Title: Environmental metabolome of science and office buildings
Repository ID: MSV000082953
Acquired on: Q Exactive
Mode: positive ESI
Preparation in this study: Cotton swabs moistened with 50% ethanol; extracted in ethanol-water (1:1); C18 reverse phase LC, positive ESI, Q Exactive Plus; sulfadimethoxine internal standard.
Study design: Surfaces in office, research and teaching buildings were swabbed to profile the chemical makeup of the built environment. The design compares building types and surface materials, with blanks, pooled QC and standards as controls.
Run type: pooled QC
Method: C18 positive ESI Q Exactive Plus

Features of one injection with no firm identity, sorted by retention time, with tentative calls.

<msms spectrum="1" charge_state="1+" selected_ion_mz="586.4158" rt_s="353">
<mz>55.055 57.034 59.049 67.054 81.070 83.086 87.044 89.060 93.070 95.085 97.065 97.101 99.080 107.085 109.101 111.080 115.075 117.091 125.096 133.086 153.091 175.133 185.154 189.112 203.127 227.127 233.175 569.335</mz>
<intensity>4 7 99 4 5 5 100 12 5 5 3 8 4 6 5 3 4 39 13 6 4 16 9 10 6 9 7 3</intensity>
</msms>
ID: Tentative composition C28H60NO11+. Confidence 0.63.
Assigned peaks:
  57.034: C3H5O+
  59.049: C3H7O+
  67.054: C5H7+
  81.070: C6H9+
  83.086: C6H11+
  87.044: C4H7O2+
  89.060: C4H9O2+
  93.070: C7H9+
  95.085: C7H11+
  97.101: C7H13+
  99.080: C6H11O+
  107.085: C8H11+
  109.101: C8H13+
  115.075: C6H11O2+
  117.091: C6H13O2+
  125.096: C8H13O+
  133.086: C6H13O3+
  153.091: C9H13O2+
  175.133: C9H19O3+
  185.154: C11H21O2+
  189.112: C9H17O4+
  203.127: C10H19O4+
  227.127: C12H19O4+
  233.175: C12H25O4+

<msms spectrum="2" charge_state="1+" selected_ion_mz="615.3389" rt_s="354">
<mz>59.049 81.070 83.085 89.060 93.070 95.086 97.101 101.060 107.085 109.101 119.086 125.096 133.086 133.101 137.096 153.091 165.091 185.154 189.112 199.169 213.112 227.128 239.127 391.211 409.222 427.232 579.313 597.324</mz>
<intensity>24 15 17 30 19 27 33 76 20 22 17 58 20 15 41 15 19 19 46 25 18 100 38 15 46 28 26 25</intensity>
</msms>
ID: Likely formula C31H50O12 ([M+H]+, ion C31H51O12+). Confidence 0.78.
Assigned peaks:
  59.049: C3H7O+
  81.070: C6H9+
  83.085: C6H11+
  89.060: C4H9O2+
  93.070: C7H9+
  95.086: C7H11+
  97.101: C7H13+
  101.060: C5H9O2+
  107.085: C8H11+
  109.101: C8H13+
  119.086: C9H11+
  125.096: C8H13O+
  133.086: C6H13O3+
  133.101: C10H13+
  137.096: C9H13O+
  153.091: C9H13O2+
  165.091: C10H13O2+
  185.154: C11H21O2+
  189.112: C9H17O4+
  199.169: C12H23O2+
  213.112: C11H17O4+
  227.128: C12H19O4+
  239.127: C13H19O4+
  391.211: C22H31O6+
  409.222: C22H33O7+
  427.232: C22H35O8+

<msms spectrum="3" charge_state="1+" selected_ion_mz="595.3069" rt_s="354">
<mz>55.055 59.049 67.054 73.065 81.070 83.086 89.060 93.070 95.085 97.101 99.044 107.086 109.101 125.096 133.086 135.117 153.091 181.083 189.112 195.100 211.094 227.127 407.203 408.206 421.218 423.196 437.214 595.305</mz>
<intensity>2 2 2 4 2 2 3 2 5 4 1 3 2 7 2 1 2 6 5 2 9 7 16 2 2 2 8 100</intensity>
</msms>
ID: Tentative composition C29H48NaO11+. Another ion of the same compound would help confirm this. Confidence 0.50.
Assigned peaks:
  55.055: C4H7+
  59.049: C3H7O+
  67.054: C5H7+
  73.065: C4H9O+
  81.070: C6H9+
  83.086: C6H11+
  89.060: C4H9O2+
  93.070: C7H9+
  95.085: C7H11+
  97.101: C7H13+
  99.044: C5H7O2+
  107.086: C8H11+
  109.101: C8H13+
  125.096: C8H13O+
  133.086: C6H13O3+
  135.117: C10H15+
  153.091: C9H13O2+
  181.083: C8H14NaO3+
  189.112: C9H17O4+
  195.100: C9H16NaO3+
  211.094: C9H16NaO4+
  227.127: C12H19O4+
  407.203: C20H32NaO7+
  421.218: C21H34NaO7+
  437.214: C21H34NaO8+
  595.305: precursor

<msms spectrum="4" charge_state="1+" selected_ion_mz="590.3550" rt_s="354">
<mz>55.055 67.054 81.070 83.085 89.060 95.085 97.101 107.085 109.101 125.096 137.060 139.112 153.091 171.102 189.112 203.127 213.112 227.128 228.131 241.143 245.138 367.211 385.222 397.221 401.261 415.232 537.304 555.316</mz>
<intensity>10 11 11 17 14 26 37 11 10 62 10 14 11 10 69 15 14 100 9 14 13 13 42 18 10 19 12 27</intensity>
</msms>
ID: Tentative composition C29H52NO11+.
Assigned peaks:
  55.055: C4H7+
  67.054: C5H7+
  81.070: C6H9+
  83.085: C6H11+
  89.060: C4H9O2+
  95.085: C7H11+
  97.101: C7H13+
  107.085: C8H11+
  109.101: C8H13+
  125.096: C8H13O+
  137.060: C8H9O2+
  139.112: C9H15O+
  153.091: C9H13O2+
  171.102: C9H15O3+
  189.112: C9H17O4+
  203.127: C10H19O4+
  213.112: C11H17O4+
  227.128: C12H19O4+
  241.143: C13H21O4+
  245.138: C12H21O5+
  367.211: C20H31O6+
  385.222: C20H33O7+
  397.221: C21H33O7+
  415.232: C21H35O8+
  537.304: C29H45O9+
  555.316: C29H47O10+

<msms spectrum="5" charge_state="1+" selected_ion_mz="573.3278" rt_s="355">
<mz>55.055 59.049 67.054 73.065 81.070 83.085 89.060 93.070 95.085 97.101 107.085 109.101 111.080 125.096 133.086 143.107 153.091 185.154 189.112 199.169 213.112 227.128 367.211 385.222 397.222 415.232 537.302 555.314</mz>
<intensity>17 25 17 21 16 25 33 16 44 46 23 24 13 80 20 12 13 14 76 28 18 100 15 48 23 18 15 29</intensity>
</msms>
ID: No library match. Formula candidates: C30H45N4O7+ (95% of fragment height); C29H49O11+ (95% of fragment height). Top candidate: [M+H]+ of C30H44N4O7. If C30H45N4O7+: assigned ions: 397.222 C21H33O7+, 367.211 C20H31O6+, 227.128 C12H19O4+, 213.112 C11H17O4+, 199.169 C12H23O2+, 189.112 C9H17O4+, 185.154 C11H21O2+, 153.091 C9H13O2+, 143.107 C8H15O2+, 125.096 C8H13O+, 111.080 C7H11O+, 109.101 C8H13+, 107.085 C8H11+, 97.101 C7H13+, 95.085 C7H11+, 93.070 C7H9+, 83.085 C6H11+, 81.070 C6H9+, 73.065 C4H9O+, 67.054 C5H7+, 59.049 C3H7O+, 55.055 C4H7+.

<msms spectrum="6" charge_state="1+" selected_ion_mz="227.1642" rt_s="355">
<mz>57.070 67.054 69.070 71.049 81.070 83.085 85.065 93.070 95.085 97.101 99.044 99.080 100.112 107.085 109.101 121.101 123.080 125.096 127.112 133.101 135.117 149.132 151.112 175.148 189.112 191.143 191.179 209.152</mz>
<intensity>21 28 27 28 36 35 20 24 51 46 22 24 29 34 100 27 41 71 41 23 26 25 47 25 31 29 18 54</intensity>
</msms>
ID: Likely formula C13H22O3 ([M+H]+, ion C13H23O3+). Confidence 0.81.
Assigned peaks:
  57.070: C4H9+
  67.054: C5H7+
  69.070: C5H9+
  71.049: C4H7O+
  81.070: C6H9+
  83.085: C6H11+
  85.065: C5H9O+
  93.070: C7H9+
  95.085: C7H11+
  97.101: C7H13+
  99.044: C5H7O2+
  99.080: C6H11O+
  107.085: C8H11+
  109.101: C8H13+
  121.101: C9H13+
  123.080: C8H11O+
  125.096: C8H13O+
  127.112: C8H15O+
  133.101: C10H13+
  135.117: C10H15+
  149.132: C11H17+
  151.112: C10H15O+
  191.143: C13H19O+

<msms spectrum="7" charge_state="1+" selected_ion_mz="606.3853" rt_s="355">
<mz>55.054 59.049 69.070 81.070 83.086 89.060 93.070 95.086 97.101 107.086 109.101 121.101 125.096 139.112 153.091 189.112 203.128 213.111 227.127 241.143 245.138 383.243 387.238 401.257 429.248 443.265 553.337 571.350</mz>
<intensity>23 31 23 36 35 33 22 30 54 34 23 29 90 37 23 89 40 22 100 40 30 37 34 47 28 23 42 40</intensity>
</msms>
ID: Tentative composition C30H56NO11+.
Assigned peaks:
  55.054: C4H7+
  59.049: C3H7O+
  69.070: C5H9+
  81.070: C6H9+
  83.086: C6H11+
  89.060: C4H9O2+
  93.070: C7H9+
  95.086: C7H11+
  97.101: C7H13+
  107.086: C8H11+
  109.101: C8H13+
  121.101: C9H13+
  125.096: C8H13O+
  139.112: C9H15O+
  153.091: C9H13O2+
  189.112: C9H17O4+
  203.128: C10H19O4+
  213.111: C11H17O4+
  227.127: C12H19O4+
  241.143: C13H21O4+
  245.138: C12H21O5+
  383.243: C21H35O6+
  387.238: C20H35O7+
  429.248: C22H37O8+
  443.265: C23H39O8+
  553.337: C30H49O9+

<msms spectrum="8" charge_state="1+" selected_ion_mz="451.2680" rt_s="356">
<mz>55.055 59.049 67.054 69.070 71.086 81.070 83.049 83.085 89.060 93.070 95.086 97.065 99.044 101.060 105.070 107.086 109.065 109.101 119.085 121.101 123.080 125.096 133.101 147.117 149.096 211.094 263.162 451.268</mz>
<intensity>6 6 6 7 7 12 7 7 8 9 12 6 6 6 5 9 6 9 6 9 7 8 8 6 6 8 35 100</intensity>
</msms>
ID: Likely formula C23H40O7 ([M+Na]+, ion C23H40NaO7+). Confidence 0.78.
Assigned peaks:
  55.055: C4H7+
  59.049: C3H7O+
  67.054: C5H7+
  69.070: C5H9+
  71.086: C5H11+
  81.070: C6H9+
  83.049: C5H7O+
  83.085: C6H11+
  89.060: C4H9O2+
  93.070: C7H9+
  95.086: C7H11+
  97.065: C6H9O+
  99.044: C5H7O2+
  101.060: C5H9O2+
  105.070: C8H9+
  107.086: C8H11+
  109.065: C7H9O+
  109.101: C8H13+
  119.085: C9H11+
  121.101: C9H13+
  123.080: C8H11O+
  125.096: C8H13O+
  133.101: C10H13+
  147.117: C11H15+
  149.096: C10H13O+
  211.094: C9H16NaO4+
  263.162: C14H24NaO3+
  451.268: precursor
